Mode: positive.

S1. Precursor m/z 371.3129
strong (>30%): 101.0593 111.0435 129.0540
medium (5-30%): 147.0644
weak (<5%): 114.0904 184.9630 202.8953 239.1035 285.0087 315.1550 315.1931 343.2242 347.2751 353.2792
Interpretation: Likely Di(2-ethylhexyl) adipate, CCCCC(CC)COC(=O)CCCCC(=O)OCC(CC)CCCC (C22H42O4, [M+H]+). Observed at 26.3 min.
Assigned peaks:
- m/z 101.0593 C5H9O2+
- m/z 111.0435 C6H7O2+
- m/z 129.0540 C6H9O3+
- m/z 147.0644 C6H11O4+
Ranked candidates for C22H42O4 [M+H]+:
- 0.76 Di(2-ethylhexyl) adipate, CCCCC(CC)COC(=O)CCCCC(=O)OCC(CC)CCCC
- 0.07 Dioctyl adipate, CCCCCCCCOC(=O)CCCCC(=O)OCCCCCCCC
- 0.17 not listed

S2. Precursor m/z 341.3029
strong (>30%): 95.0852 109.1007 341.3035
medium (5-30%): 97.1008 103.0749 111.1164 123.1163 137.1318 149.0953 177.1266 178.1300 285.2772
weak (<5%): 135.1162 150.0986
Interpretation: Likely the lipid MG 18:0 (C21H42O4, [M+H-H2O]+). A better scan would help confirm this. Observed at 26.4 min.
Assigned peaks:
- m/z 95.0852 C7H11+
- m/z 97.1008 C7H13+
- m/z 103.0749 C5H11O2+
- m/z 109.1007 C8H13+
- m/z 111.1164 C8H15+
- m/z 123.1163 C9H15+
- m/z 135.1162 C10H15+
- m/z 137.1318 C10H17+
- m/z 149.0953 C10H13O+
- m/z 177.1266 C12H17O+
- m/z 285.2772 C18H37O2+ (loss of C3H4O)
- m/z 341.3035 C21H41O3+ precursor

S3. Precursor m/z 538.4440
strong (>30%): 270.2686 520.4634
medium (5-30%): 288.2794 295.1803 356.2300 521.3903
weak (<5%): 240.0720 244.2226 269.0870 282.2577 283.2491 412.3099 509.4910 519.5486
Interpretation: Ion formula probably C32H60NO5+. A better scan would help confirm this. Observed at 26.7 min.

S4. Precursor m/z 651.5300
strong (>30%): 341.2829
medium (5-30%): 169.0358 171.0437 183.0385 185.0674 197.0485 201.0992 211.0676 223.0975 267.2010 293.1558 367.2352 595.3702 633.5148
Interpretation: Ion C43H71O4+, likely [M+H-H2O]+ of C43H72O5; structure open. A better scan would help confirm this. Observed at 26.9 min.
Assigned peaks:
- m/z 171.0437 C11H7O2+
- m/z 341.2829 C24H37O+

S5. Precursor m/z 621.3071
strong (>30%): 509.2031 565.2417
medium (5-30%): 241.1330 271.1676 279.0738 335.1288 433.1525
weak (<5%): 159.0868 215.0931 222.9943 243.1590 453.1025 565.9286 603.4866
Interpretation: Composition C33H51O7P2+; not identified further. A better scan would help confirm this. Much of the strong signal is not assigned to this ion. Observed at 27.1 min.

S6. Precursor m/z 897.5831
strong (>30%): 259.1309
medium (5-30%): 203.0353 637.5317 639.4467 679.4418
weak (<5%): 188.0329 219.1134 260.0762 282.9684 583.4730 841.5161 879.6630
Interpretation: Ion formula probably C49H86O12P+. Another ion of the same compound would help confirm this. Observed at 27.1 min.
Assigned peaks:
- m/z 259.1309 C16H19O3+

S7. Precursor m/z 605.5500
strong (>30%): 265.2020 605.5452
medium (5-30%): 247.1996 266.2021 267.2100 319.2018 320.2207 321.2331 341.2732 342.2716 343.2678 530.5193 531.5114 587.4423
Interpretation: Composition C39H73O4+; not identified further. A better scan would help confirm this. Observed at 27.2 min.

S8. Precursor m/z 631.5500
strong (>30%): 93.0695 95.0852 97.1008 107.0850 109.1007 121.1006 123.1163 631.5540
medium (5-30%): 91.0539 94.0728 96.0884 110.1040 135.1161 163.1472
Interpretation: Small ions: 163.1472 C12H19+, 135.1161 C10H15+, 123.1163 C9H15+, 121.1006 C9H13+, 109.1007 C8H13+, 107.0850 C8H11+, 97.1008 C7H13+, 95.0852 C7H11+, 93.0695 C7H9+, 91.0539 C7H7+. Often a marker: 91.0539 (benzyl or tropylium); isomers are possible. Formula: undetermined. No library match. Observed at 27.2 min.

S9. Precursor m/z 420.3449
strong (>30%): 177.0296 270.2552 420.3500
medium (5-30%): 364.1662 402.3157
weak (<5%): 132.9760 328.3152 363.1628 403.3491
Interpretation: Ion formula probably C26H46NO3+. Observed at 27.3 min.

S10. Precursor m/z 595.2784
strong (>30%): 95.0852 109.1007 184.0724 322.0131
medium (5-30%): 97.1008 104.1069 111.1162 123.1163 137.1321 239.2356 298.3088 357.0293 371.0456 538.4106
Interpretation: Small ions: 137.1321 C10H17+, 123.1163 C9H15+, 111.1162 C8H15+, 109.1007 C8H13+, 104.1069 C5H14NO+, 97.1008 C7H13+, 95.0852 C7H11+. Formula: undetermined. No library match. Observed at 27.5 min.

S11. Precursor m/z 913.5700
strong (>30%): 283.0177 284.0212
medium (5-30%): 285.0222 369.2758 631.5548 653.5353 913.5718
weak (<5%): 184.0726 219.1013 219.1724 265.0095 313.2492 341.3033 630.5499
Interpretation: Ion C47H87NaO13P+, likely [M+Na]+ of C47H87O13P; structure open. Observed at 27.5 min.
Assigned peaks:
- m/z 283.0177 C6H13NaO9P+
- m/z 913.5718 C47H87NaO13P+ precursor

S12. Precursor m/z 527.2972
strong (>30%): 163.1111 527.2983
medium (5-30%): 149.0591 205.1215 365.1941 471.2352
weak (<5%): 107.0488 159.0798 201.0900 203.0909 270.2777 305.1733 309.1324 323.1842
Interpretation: Ion C31H43O7+, likely [M+H]+ of C31H42O7; structure open. Observed at 27.7 min.
Assigned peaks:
- m/z 149.0591 C9H9O2+
- m/z 159.0798 C11H11O+
- m/z 163.1111 C11H15O+
- m/z 205.1215 C13H17O2+
- m/z 365.1941 C20H29O6+
- m/z 471.2352 C27H35O7+ (loss of C4H8)
- m/z 527.2983 C31H43O7+ precursor
Ranked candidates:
- 0.17 CC(C)(C)c1cc(CCC(=O)OCC2(COC(=O)CCc3ccc(O)c(C(C)(C)C)c3)COC2)ccc1O as [M+H]+ (in silico)
- 0.10 CC(C)(C)c1cc(CCC(=O)OCC(CO)(CO)COC(=O)CCc2ccc(O)c(C(C)(C)C)c2)ccc1O as [M+H-H2O]+
- 0.73 not listed

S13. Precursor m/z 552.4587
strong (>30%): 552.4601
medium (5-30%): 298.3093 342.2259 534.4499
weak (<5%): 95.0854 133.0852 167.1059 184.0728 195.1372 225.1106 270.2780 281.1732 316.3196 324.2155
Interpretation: Ion formula probably C33H62NO5+. A better scan would help confirm this. Observed at 28.0 min.
Assigned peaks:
- m/z 195.1372 C12H19O2+
- m/z 270.2780 C17H36NO+
- m/z 281.1732 C16H25O4+
- m/z 298.3093 C19H40NO+
- m/z 316.3196 C19H42NO2+
- m/z 324.2155 C18H30NO4+
- m/z 342.2259 C18H32NO5+
- m/z 534.4499 C33H60NO4+ (loss of H2O)
- m/z 552.4601 C33H62NO5+ precursor

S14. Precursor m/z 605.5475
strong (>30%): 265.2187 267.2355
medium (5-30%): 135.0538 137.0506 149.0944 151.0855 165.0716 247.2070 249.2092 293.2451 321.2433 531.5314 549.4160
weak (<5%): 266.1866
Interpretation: Composition C39H73O4+; not identified further. A better scan would help confirm this. Observed at 28.3 min.

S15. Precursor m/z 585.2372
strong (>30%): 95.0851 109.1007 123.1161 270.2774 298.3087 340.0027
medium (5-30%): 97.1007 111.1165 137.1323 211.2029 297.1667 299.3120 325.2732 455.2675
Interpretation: Small ions: 137.1323 C10H17+, 123.1161 C9H15+, 111.1165 C8H15+, 109.1007 C8H13+, 97.1007 C7H13+, 95.0851 C7H11+. Candidate ion formulas, none certain: C26H41N4O7S2+ (score 0.24, explains 90%). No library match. Observed at 28.4 min.

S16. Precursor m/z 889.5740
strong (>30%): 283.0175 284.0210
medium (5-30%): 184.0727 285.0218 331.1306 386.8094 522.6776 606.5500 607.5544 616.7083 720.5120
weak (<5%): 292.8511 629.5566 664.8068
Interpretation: Ion formula probably C47H86O13P+. A better scan would help confirm this. Observed at 28.4 min.

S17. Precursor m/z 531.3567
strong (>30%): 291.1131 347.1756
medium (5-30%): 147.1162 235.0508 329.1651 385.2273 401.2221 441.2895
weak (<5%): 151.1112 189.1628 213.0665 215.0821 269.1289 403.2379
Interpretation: Ion C32H52O4P+, likely [M+H]+ of C32H51O4P; structure open. Observed at 28.5 min.
Assigned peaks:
- m/z 147.1162 C11H15+
- m/z 235.0508 C12H12O3P+
- m/z 291.1131 C16H20O3P+
- m/z 347.1756 C20H28O3P+
- m/z 401.2221 C24H34O3P+
- m/z 403.2379 C24H36O3P+
Ranked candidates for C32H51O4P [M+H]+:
- 0.15 CC(C)(C)c1ccc(OP(OCCCCO)Oc2ccc(C(C)(C)C)cc2C(C)(C)C)c(C(C)(C)C)c1 (in silico)
- 0.85 not listed

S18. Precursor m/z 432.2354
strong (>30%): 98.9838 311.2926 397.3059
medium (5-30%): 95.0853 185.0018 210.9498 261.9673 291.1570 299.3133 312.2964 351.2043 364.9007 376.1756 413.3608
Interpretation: Small ions: 95.0853 C7H11+. Formula: undetermined. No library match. Observed at 28.6 min.

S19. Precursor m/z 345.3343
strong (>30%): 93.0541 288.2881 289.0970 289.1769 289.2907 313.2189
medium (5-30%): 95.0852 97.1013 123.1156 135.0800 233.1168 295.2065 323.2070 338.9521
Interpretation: Ion formula probably C21H45O3+. A better scan would help confirm this. Observed at 28.7 min.

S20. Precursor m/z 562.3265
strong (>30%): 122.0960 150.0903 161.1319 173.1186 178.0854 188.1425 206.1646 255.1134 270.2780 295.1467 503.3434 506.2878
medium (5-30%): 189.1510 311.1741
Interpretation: Small ions: 161.1319 C12H17+, 122.0960 C8H12N+. Formula: undetermined. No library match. Observed at 28.7 min.

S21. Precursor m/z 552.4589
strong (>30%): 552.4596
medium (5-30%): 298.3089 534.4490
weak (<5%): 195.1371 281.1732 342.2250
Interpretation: Ion formula probably C33H62NO5+. A better scan would help confirm this. Observed at 29.0 min.
Assigned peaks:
- m/z 195.1371 C12H19O2+
- m/z 281.1732 C16H25O4+
- m/z 298.3089 C19H40NO+
- m/z 342.2250 C18H32NO5+
- m/z 534.4490 C33H60NO4+ (loss of H2O)
- m/z 552.4596 C33H62NO5+ precursor

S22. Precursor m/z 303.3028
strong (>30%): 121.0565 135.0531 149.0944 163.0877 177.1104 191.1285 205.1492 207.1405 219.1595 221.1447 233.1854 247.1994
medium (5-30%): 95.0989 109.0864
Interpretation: Composition C22H39+; not identified further. A better scan would help confirm this. Much of the strong signal is not assigned to this ion. Observed at 29.0 min.

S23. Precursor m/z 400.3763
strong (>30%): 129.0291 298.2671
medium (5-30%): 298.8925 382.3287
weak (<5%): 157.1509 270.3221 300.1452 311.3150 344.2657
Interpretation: Ion formula probably C24H50NO3+. Much of the strong signal is not assigned to this ion. Observed at 29.0 min.

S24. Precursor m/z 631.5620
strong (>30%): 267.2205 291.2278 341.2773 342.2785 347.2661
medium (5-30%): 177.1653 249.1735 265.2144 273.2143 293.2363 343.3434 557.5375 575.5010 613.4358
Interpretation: Composition C41H75O4+; not identified further. A better scan would help confirm this. Much of the strong signal is not assigned to this ion. Observed at 29.3 min.

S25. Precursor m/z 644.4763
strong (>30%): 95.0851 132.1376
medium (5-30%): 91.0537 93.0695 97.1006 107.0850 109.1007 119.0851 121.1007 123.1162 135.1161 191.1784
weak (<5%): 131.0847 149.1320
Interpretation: Small ions: 135.1161 C10H15+, 132.1376 C7H18NO+, 123.1162 C9H15+, 121.1007 C9H13+, 119.0851 C9H11+, 109.1007 C8H13+, 107.0850 C8H11+, 97.1006 C7H13+, 95.0851 C7H11+, 93.0695 C7H9+, 91.0537 C7H7+. Candidate ion formulas, none certain: C39H67NO4P+ (score 0.20, explains 100%). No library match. Observed at 29.4 min.

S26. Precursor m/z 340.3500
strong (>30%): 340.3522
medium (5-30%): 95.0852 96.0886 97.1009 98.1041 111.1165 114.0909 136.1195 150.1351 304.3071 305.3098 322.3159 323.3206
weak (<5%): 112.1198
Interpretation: Small ions: 114.0909 C6H12NO+, 111.1165 C8H15+, 97.1009 C7H13+, 95.0852 C7H11+. Formula: undetermined. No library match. Observed at 29.4 min.

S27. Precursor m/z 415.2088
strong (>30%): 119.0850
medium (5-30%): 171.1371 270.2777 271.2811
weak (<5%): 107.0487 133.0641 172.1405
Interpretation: Ion formula probably C24H31O6+. A better scan would help confirm this. Observed at 29.5 min.
Assigned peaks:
- m/z 119.0850 C9H11+
- m/z 171.1371 C10H19O2+
Ranked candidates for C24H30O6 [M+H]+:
- 0.13 Dimethyldibenzylidene sorbitol, Cc1ccc(C2OC3COC(c4ccc(C)c(C)c4)OC3C(C(O)CO)O2)cc1C
- 0.06 CCc1ccc(C2OC3COC(c4ccc(CC)cc4)OC3C(C(O)CO)O2)cc1
- 0.81 not listed

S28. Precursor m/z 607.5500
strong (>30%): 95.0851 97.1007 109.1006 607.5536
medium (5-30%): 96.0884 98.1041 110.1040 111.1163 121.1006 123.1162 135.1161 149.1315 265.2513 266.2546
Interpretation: Small ions: 149.1315 C11H17+, 135.1161 C10H15+, 123.1162 C9H15+, 121.1006 C9H13+, 111.1163 C8H15+, 109.1006 C8H13+, 97.1007 C7H13+, 95.0851 C7H11+. Formula: undetermined. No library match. Observed at 29.7 min.

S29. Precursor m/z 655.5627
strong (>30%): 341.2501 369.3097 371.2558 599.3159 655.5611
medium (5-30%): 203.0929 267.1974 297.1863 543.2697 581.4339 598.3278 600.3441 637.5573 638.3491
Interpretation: Composition C43H75O4+; not identified further. A better scan would help confirm this. Much of the strong signal is not assigned to this ion. Observed at 30.2 min.

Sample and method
Organism: Homo sapiens
Instrument: LTQ Orbitrap Velos
Preparation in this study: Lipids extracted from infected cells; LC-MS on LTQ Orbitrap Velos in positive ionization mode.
This injection: strain: 2B4; treatment: icSARS-CoV infection; method: lipidomics, positive ionization, LTQ Orbitrap Velos; dose: MOI 5; material: cells; time: 36 h post-infection
Title: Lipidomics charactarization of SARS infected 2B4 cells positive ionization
